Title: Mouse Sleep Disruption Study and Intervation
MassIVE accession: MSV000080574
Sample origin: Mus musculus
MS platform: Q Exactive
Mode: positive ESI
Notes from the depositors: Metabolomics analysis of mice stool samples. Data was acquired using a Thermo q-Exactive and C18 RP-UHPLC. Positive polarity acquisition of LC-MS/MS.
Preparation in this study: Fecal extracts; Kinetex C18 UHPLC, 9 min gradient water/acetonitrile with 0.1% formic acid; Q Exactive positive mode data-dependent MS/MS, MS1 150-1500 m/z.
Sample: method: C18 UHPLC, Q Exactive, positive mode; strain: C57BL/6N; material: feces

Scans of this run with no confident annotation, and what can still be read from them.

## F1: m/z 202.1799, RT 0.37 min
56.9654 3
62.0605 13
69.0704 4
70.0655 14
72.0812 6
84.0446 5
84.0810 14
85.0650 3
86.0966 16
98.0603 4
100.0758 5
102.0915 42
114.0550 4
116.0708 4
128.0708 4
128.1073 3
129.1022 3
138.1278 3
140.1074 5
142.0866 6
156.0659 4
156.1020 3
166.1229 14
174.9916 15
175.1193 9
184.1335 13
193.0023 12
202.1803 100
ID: Tentative composition C11H24NO2+. Estimated probability 0.88.
Peak formulas, by exact mass: 62.0605 = C2H8NO+; 69.0704 = C5H9+; 70.0655 = C4H8N+; 72.0812 = C4H10N+; 84.0446 = C4H6NO+; 84.0810 = C5H10N+; 85.0650 = C5H9O+; 86.0966 = C5H12N+; 98.0603 = C5H8NO+; 100.0758 = C5H10NO+; 102.0915 = C5H12NO+; 116.0708 = C5H10NO2+ (C6H14 lost); 128.1073 = C7H14NO+ (C4H10O lost); 138.1278 = C9H16N+ (C2H8O2 lost); 140.1074 = C8H14NO+ (C3H10O lost); 202.1803 = C11H24NO2+ precursor

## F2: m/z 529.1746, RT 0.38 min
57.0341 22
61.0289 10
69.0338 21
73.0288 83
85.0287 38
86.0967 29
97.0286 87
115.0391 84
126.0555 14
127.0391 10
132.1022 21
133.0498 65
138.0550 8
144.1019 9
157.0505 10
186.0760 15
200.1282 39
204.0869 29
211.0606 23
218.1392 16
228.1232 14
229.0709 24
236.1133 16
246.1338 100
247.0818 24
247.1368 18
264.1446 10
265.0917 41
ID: Small ions: 126.0555 C6H8NO2+, 115.0391 C5H7O3+, 86.0967 C5H12N+, 85.0287 C4H5O2+, 73.0288 C3H5O2+, 69.0338 C4H5O+, 61.0289 C2H5O2+, 57.0341 C3H5O+. Often a marker: 86.0967 (leucine or isoleucine immonium); isomers are possible.

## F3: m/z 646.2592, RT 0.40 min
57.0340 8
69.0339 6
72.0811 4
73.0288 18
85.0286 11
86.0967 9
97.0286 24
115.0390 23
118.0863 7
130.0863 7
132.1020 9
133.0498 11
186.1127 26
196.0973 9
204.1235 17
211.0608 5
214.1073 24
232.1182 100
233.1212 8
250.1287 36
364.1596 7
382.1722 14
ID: Small ions: 118.0863 C5H12NO2+, 115.0390 C5H7O3+, 86.0967 C5H12N+, 85.0286 C4H5O2+, 73.0288 C3H5O2+, 69.0339 C4H5O+, 57.0340 C3H5O+. Ranked ion formulas (unconfirmed): C25H44NO18+ (score 0.23, explains 100%).

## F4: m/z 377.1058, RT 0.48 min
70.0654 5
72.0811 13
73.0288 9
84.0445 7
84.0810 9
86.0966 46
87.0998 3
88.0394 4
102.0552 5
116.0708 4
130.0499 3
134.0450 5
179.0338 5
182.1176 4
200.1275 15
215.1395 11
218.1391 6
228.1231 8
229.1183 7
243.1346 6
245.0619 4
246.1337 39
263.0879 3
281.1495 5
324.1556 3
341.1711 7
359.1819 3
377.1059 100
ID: Small ions: 130.0499 C5H8NO3+, 116.0708 C5H10NO2+, 102.0552 C4H8NO2+, 88.0394 C3H6NO2+, 86.0966 C5H12N+, 84.0810 C5H10N+, 84.0445 C4H6NO+, 73.0288 C3H5O2+, 72.0811 C4H10N+, 70.0654 C4H8N+. Often a marker: 86.0966 (leucine or isoleucine immonium), 84.0810 (lysine or pipecolate immonium), 84.0445 (glutamate or glutamine fragment); isomers are possible.

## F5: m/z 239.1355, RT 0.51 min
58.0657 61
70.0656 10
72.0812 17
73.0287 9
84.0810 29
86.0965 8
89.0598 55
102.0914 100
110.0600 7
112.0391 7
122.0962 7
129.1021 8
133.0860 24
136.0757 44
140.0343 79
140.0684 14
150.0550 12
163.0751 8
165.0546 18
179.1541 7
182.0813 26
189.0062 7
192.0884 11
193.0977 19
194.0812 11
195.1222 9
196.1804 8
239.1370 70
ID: Likely formula C10H20N2O3 ([M+Na]+, ion C10H20N2NaO3+). A better scan would help confirm this. Estimated probability 0.73.
Peak formulas, by exact mass: 58.0657 = C3H8N+; 70.0656 = C4H8N+; 72.0812 = C4H10N+; 73.0287 = C3H5O2+; 84.0810 = C5H10N+; 86.0965 = C5H12N+; 89.0598 = C4H9O2+; 102.0914 = C5H12NO+; 110.0600 = C6H8NO+; 112.0391 = C5H6NO2+; 122.0962 = C8H12N+; 129.1021 = C6H13N2O+; 133.0860 = C6H13O3+; 136.0757 = C8H10NO+; 140.0684 = C5H11NNaO2+ (C5H9NO lost); 239.1370 = C10H20N2NaO3+ precursor

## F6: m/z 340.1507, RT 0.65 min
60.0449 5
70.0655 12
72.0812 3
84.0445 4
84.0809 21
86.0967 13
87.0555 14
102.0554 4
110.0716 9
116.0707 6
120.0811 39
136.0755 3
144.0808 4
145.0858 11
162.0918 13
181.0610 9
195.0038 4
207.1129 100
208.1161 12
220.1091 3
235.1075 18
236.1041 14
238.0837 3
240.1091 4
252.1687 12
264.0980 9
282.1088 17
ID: [M+H]+ of C15H21N3O6; a weak lead is Ser-Phe-Ser, NC(CO)C(=O)NC(Cc1ccccc1)C(=O)NC(CO)C(=O)O or something close to it. Class: Polypeptides. Estimated probability 0.60.
Peak formulas, by exact mass: 60.0449 = C2H6NO+; 70.0655 = C4H8N+; 84.0445 = C4H6NO+; 84.0809 = C5H10N+; 86.0967 = C5H12N+; 87.0555 = C3H7N2O+; 102.0554 = C4H8NO2+; 110.0716 = C5H8N3+; 116.0707 = C5H10NO2+; 120.0811 = C8H10N+; 144.0808 = C10H10N+; 145.0858 = C7H13O3+; 162.0918 = C10H12NO+; 181.0610 = C8H9N2O3+; 207.1129 = C11H15N2O2+; 235.1075 = C12H15N2O3+; 236.1041 = C11H14N3O3+; 264.0980 = C12H14N3O4+ (C3H8O2 lost); 282.1088 = C12H16N3O5+ (C3H6O lost)
Structure candidates for C15H21N3O6 [M+H]+, most likely first: 60% Ser-Phe-Ser, NC(CO)C(=O)NC(Cc1ccccc1)C(=O)NC(CO)C(=O)O; 3% Phe-Ser-Ser, NC(Cc1ccccc1)C(=O)NC(CO)C(=O)NC(CO)C(=O)O; 37% none of these

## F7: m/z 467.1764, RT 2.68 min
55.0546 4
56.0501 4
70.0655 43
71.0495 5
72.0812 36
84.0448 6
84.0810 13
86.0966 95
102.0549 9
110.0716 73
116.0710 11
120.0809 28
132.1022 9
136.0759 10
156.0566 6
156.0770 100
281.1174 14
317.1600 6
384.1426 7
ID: Small ions: 132.1022 C6H14NO2+, 120.0809 C8H10N+, 116.0710 C5H10NO2+, 102.0549 C4H8NO2+, 86.0966 C5H12N+, 84.0810 C5H10N+, 84.0448 C4H6NO+, 72.0812 C4H10N+, 71.0495 C4H7O+, 70.0655 C4H8N+. Often a marker: 120.0809 (phenylalanine immonium), 86.0966 (leucine or isoleucine immonium), 70.0655 (proline immonium); isomers are possible.

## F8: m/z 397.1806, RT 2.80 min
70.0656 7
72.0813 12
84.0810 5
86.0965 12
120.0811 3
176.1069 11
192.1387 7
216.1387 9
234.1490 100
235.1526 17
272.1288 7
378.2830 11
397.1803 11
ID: Tentative composition C19H29N2O5S+. Class: Carboxylic acids and derivatives. Estimated probability 0.81.
Peak formulas, by exact mass: 70.0656 = C4H8N+; 72.0813 = C4H10N+; 84.0810 = C5H10N+; 86.0965 = C5H12N+; 176.1069 = C11H14NO+; 192.1387 = C12H18NO+; 216.1387 = C14H18NO+; 234.1490 = C14H20NO2+; 272.1288 = C16H18NO3+; 397.1803 = C19H29N2O5S+ precursor

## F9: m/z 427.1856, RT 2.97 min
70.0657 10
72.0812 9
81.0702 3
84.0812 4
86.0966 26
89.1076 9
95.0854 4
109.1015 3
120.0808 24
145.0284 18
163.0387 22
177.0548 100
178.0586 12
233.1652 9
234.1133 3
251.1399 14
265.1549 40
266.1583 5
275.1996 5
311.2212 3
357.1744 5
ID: Likely formula C23H26N2O6 ([M+H]+, ion C23H27N2O6+). A better scan would help confirm this. Estimated probability 0.88.
Peak formulas, by exact mass: 70.0657 = C4H8N+; 72.0812 = C4H10N+; 86.0966 = C5H12N+; 89.1076 = C4H13N2+; 120.0808 = C8H10N+; 145.0284 = C9H5O2+; 163.0387 = C9H7O3+; 177.0548 = C10H9O3+; 233.1652 = C14H21N2O+; 251.1399 = C13H19N2O3+; 265.1549 = C14H21N2O3+
Structure candidates for C23H26N2O6 [M+H]+, most likely first: 12% COc1cc(C=CC(=O)NCCCCNC(=O)C=Cc2ccc(O)c(O)c2)ccc1O (in silico); 88% none of these

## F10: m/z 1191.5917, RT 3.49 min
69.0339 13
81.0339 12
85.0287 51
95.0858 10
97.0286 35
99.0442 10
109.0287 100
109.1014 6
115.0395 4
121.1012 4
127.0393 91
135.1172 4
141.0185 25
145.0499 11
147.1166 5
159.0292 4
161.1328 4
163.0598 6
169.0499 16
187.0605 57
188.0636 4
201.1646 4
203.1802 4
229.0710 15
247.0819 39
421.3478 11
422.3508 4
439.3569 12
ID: Small ions: 127.0393 C6H7O3+, 109.1014 C8H13+, 95.0858 C7H11+, 85.0287 C4H5O2+, 81.0339 C5H5O+, 69.0339 C4H5O+.

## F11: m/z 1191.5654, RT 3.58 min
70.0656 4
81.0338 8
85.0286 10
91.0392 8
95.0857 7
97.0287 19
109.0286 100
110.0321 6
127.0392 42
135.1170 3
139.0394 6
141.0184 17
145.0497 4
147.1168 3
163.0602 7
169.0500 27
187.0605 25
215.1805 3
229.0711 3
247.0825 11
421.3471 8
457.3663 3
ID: Small ions: 139.0394 C7H7O3+, 97.0287 C5H5O2+, 95.0857 C7H11+, 91.0392 C3H7O3+, 85.0286 C4H5O2+, 81.0338 C5H5O+.

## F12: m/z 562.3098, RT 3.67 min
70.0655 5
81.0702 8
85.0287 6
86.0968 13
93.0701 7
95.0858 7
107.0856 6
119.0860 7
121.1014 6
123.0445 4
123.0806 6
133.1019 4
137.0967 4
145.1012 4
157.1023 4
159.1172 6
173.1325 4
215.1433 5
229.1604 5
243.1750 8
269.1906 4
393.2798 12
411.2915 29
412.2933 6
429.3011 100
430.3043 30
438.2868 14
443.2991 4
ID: Small ions: 159.1172 C12H15+, 121.1014 C9H13+, 119.0860 C9H11+, 107.0856 C8H11+, 95.0858 C7H11+, 93.0701 C7H9+, 86.0968 C5H12N+, 85.0287 C4H5O2+, 81.0702 C6H9+.

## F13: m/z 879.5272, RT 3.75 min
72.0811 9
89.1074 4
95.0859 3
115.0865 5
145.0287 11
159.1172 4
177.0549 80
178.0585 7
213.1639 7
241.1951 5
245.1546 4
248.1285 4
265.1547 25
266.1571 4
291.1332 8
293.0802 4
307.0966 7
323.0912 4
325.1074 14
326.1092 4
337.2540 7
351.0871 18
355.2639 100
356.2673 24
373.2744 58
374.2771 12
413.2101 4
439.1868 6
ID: Small ions: 115.0865 C5H11N2O+, 72.0811 C4H10N+.

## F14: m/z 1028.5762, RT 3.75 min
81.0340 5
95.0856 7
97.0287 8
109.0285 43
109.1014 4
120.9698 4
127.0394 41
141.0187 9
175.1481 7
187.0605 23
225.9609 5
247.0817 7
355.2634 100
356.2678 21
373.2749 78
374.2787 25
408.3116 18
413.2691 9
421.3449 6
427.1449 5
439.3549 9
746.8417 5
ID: Small ions: 127.0394 C6H7O3+, 97.0287 C5H5O2+, 95.0856 C7H11+, 81.0340 C5H5O+.

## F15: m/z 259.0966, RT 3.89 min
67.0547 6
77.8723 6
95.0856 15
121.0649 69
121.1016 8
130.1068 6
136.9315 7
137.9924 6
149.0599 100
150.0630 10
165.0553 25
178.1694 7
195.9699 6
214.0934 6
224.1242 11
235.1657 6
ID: Likely O-Desmethylangolensin, CC(C(=O)c1ccc(O)cc1O)c1ccc(O)cc1 (C15H14O4, [M+H]+). Class: Stilbenes. Estimated probability 0.90.
Peak formulas, by exact mass: 67.0547 = C5H7+; 95.0856 = C7H11+; 121.0649 = C8H9O+ from *C(C)c1ccc(O)cc1; 149.0599 = C9H9O2+ from *C(=O)C(C)c1ccc(O)cc1; 165.0553 = C9H9O3+ from *C(C)C(=O)c1ccc(O)cc1O
Structure candidates for C15H14O4 [M+H]+, most likely first: 90% O-Desmethylangolensin, CC(C(=O)c1ccc(O)cc1O)c1ccc(O)cc1; 10% none of these

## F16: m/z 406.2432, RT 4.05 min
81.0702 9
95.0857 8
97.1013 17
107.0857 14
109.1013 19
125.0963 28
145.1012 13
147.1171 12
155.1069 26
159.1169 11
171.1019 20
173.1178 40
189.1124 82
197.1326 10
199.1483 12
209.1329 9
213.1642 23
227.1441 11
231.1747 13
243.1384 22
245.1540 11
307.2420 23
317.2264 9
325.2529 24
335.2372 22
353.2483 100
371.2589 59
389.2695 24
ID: Small ions: 173.1178 C9H17O3+, 159.1169 C12H15+, 147.1171 C11H15+, 145.1012 C11H13+, 109.1013 C8H13+, 107.0857 C8H11+, 97.1013 C7H13+, 95.0857 C7H11+, 81.0702 C6H9+.

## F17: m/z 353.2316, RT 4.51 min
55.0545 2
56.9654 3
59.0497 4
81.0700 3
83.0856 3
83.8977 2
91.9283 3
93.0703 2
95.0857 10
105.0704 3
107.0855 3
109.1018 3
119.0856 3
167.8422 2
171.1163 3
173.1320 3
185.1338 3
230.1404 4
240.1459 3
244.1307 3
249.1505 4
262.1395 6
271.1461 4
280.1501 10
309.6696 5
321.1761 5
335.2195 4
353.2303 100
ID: Tentative composition C20H33O5+.
